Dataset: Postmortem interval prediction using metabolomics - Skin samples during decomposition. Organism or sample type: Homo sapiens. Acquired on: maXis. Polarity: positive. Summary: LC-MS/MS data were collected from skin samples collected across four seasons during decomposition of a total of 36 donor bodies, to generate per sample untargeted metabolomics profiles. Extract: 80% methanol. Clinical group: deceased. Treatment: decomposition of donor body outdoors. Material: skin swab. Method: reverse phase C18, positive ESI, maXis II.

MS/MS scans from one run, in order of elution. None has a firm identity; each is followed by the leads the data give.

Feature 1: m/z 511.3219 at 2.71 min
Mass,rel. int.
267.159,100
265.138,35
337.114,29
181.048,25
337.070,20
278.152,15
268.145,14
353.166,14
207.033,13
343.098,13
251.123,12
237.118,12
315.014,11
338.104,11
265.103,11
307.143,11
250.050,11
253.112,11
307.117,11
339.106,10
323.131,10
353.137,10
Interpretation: Composition C26H48NaO8+; not identified further. Another ion of the same compound would help confirm this. Much of the strong signal is not assigned to this ion.

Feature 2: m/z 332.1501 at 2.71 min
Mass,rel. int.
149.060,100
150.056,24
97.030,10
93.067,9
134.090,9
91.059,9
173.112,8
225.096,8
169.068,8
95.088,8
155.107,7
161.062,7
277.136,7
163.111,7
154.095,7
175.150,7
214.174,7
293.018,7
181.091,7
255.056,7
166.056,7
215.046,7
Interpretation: Best ion formula, uncertain: C18H22NO5+.
Peak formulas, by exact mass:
  97.030 C5H5O2+
  149.060 C9H9O2+
  150.056 C8H8NO2+
  155.107 C9H15O2+
  163.111 C11H15O+

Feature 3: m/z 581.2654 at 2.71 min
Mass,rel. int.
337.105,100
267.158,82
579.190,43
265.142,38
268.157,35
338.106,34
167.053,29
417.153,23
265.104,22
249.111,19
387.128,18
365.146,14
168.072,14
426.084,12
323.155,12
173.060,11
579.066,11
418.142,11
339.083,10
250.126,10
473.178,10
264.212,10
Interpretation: Best ion formula, uncertain: C31H42NaO9+. This scan alone may not settle the call.
Peak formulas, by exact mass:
  167.053 C5H11O6+
  173.060 C11H9O2+

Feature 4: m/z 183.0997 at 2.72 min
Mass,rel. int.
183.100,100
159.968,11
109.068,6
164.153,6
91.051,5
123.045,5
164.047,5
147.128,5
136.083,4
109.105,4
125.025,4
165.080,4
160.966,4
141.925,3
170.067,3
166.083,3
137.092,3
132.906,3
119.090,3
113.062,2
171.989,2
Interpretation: Best ion formula, uncertain: C10H15O3+. This scan alone may not settle the call.

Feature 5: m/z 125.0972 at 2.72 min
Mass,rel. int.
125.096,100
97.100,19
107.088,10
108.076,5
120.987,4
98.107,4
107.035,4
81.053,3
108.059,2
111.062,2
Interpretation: Composition C8H13O+; not identified further. This scan alone may not settle the call.

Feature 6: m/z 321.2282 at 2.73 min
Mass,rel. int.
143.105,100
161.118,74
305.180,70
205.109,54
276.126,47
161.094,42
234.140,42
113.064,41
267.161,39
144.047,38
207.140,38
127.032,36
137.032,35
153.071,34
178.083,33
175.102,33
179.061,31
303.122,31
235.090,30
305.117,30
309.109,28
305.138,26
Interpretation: Composition C16H33O6+; not identified further. This scan alone may not settle the call. Much of the strong signal is not assigned to this ion.

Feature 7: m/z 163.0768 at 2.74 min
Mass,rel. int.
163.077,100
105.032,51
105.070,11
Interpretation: Composition C10H11O2+; not identified further. This scan alone may not settle the call.

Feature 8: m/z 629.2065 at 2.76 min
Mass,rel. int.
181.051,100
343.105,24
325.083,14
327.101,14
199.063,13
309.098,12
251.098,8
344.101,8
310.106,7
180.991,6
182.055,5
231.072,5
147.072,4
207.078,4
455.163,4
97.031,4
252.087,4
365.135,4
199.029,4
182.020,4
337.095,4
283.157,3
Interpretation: Best ion formula, uncertain: C28H37O16+.
Peak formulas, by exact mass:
  181.051 C9H9O4+
  231.072 C6H15O9+
  309.098 C15H17O7+
  325.083 C22H13O3+
  327.101 C22H15O3+
  343.105 C15H19O9+

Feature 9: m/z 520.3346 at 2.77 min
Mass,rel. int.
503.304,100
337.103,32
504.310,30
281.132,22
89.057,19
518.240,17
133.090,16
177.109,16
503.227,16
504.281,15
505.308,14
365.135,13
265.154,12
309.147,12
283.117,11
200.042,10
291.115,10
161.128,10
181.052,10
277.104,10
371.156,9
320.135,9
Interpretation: Best ion formula, uncertain: C22H50NO12+. This scan alone may not settle the call.

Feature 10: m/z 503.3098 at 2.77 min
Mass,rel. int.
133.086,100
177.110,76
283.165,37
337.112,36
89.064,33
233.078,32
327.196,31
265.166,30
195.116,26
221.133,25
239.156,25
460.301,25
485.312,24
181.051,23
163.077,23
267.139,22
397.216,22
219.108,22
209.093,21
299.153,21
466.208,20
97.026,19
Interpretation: Composition C22H47O12+; not identified further. This scan alone may not settle the call.

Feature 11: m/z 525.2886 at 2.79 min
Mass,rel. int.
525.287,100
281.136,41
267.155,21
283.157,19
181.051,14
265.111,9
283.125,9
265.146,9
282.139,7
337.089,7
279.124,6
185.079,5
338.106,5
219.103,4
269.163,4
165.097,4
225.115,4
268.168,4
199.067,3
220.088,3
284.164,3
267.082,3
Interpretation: Likely undecaethylene glycol, OCCOCCOCCOCCOCCOCCOCCOCCOCCOCCOCCO (C22H46O12, [M+Na]+). Likely class: Organooxygen compounds. Another ion of the same compound would help confirm this.
Peak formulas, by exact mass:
  181.051 C9H9O4+
  219.103 C13H15O3+
  265.146 C15H21O4+
  279.124 C15H19O5+
  283.157 C15H23O5+
  525.287 C22H46NaO12+ (precursor)

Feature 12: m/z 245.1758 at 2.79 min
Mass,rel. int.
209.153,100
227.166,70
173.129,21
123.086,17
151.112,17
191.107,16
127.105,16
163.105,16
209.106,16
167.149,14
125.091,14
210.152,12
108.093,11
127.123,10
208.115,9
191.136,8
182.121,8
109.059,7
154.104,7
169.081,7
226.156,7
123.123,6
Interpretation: Best ion formula, uncertain: C13H25O4+. This scan alone may not settle the call.
Peak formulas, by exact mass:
  151.112 C10H15O+ loss of C3H10O3
  209.153 C13H21O2+ loss of 2 H2O
  227.166 C13H23O3+ loss of H2O

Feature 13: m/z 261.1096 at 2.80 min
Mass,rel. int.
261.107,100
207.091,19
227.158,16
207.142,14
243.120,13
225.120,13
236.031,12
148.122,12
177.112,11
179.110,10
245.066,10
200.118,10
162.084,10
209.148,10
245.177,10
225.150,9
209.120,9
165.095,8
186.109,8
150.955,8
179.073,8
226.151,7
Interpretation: Best ion formula, uncertain: C13H18NaO4+. Another ion of the same compound would help confirm this.

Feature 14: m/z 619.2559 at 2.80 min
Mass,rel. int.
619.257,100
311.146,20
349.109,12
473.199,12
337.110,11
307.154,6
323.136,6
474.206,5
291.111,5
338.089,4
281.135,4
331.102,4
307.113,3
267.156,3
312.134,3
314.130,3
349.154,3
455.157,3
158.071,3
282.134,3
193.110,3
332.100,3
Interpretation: Ion C26H44NaO15+, likely [M+Na]+ of C26H44O15; structure open. Another ion of the same compound would help confirm this.
Peak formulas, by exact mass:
  323.136 C13H23O9+
  349.109 C12H22NaO10+
  455.157 C19H28NaO11+
  473.199 C20H34NaO11+
  619.257 C26H44NaO15+ (precursor)

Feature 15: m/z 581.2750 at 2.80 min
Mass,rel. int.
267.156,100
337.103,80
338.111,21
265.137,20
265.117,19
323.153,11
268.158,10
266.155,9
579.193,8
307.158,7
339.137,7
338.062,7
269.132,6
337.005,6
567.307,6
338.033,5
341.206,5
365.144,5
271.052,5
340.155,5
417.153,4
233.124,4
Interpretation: Ion C31H42NaO9+, likely [M+Na]+ of C31H42O9; structure open. This scan alone may not settle the call.
Peak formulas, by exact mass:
  267.156 C13H24NaO4+
  337.103 C18H18NaO5+
  341.206 C20H30NaO3+

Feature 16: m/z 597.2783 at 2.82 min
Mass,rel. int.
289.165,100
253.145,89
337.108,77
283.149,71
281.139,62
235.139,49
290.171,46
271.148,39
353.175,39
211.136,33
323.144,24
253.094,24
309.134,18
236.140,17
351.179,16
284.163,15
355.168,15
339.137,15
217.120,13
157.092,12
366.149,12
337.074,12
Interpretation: Ion C26H45O15+, likely [M+H]+ of C26H44O15; structure open. This scan alone may not settle the call.
Peak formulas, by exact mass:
  253.094 C9H17O8+
  253.145 C14H21O4+
  271.148 C21H19+
  281.139 C15H21O5+
  283.149 C22H19+
  289.165 C14H25O6+
  309.134 C16H21O6+
  323.144 C24H19O+
  337.074 C12H17O11+

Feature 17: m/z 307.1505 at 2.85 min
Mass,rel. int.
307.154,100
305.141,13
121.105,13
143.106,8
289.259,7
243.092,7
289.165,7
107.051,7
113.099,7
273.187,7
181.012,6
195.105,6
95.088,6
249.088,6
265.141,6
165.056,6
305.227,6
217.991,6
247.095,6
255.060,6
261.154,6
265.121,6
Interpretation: Best ion formula, uncertain: C15H24NaO5+. Another ion of the same compound would help confirm this.

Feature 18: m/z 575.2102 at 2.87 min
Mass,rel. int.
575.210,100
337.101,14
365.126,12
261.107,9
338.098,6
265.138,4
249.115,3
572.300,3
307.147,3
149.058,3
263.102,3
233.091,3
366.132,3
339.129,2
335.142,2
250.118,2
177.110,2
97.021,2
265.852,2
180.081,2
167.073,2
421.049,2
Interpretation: Best ion formula, uncertain: C27H36NaO12+. This scan alone may not settle the call.
Peak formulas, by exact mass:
  149.058 C7H10NaO2+
  249.115 C14H17O4+
  261.107 C13H18NaO4+
  263.102 C16H16NaO2+
  365.126 C18H21O8+
  575.210 C27H36NaO12+ (precursor)

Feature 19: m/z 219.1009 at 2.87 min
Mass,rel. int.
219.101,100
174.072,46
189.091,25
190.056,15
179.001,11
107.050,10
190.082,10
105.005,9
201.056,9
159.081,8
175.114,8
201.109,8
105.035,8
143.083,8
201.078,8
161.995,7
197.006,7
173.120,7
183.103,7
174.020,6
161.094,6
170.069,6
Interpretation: Composition C13H15O3+; not identified further. This scan alone may not settle the call.

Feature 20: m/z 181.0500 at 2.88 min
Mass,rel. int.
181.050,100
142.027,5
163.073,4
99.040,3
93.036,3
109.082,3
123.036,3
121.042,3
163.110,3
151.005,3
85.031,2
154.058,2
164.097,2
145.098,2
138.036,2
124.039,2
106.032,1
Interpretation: Best ion formula, uncertain: C9H9O4+. This scan alone may not settle the call.

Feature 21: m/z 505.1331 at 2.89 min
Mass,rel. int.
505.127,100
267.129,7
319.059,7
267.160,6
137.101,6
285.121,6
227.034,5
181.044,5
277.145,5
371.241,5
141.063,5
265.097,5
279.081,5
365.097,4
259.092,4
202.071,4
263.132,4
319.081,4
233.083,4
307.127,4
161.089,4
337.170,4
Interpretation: Ion C22H26NaO12+, likely [M+Na]+ of C22H26O12; structure open. Another ion of the same compound would help confirm this.
Peak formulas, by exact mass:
  233.083 C13H13O4+
  259.092 C13H16NaO4+
  277.145 C16H21O4+
  279.081 C12H16NaO6+
  285.121 C10H21O9+
  307.127 C18H20NaO3+
  319.059 C19H11O5+
  365.097 C19H18NaO6+
  505.127 C22H26NaO12+ (precursor)

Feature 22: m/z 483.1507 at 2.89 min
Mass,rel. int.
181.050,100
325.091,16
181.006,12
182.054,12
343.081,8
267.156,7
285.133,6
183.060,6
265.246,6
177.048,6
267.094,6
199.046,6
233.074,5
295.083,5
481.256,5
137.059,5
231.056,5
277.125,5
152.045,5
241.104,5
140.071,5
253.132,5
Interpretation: [M+H]+ of C22H26O12; a weak lead is 4-Hydroxy-2-methoxyphenol 1-O-(6-O-syringoyl)glucoside, COc1cc(O)ccc1OC1OC(COC(=O)c2cc(OC)c(O)c(OC)c2)C(O)C(O)C1O or something close to it. This scan alone may not settle the call.
Peak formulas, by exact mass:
  137.059 C8H9O2+
  181.050 C9H9O4+
  199.046 C5H11O8+
  241.104 C19H13+
  277.125 C19H17O2+
  285.133 C14H21O6+
  295.083 C14H15O7+
  325.091 C15H17O8+
Possible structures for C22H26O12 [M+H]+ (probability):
  4-Hydroxy-2-methoxyphenol 1-O-(6-O-syringoyl)glucoside, COc1cc(O)ccc1OC1OC(COC(=O)c2cc(OC)c(O)c(OC)c2)C(O)C(O)C1O (17%)
  COc1cc(OC2OC(COC(=O)c3cc(OC)c(O)c(OC)c3)C(O)C(O)C2O)ccc1O (15%)
  not listed (68%)
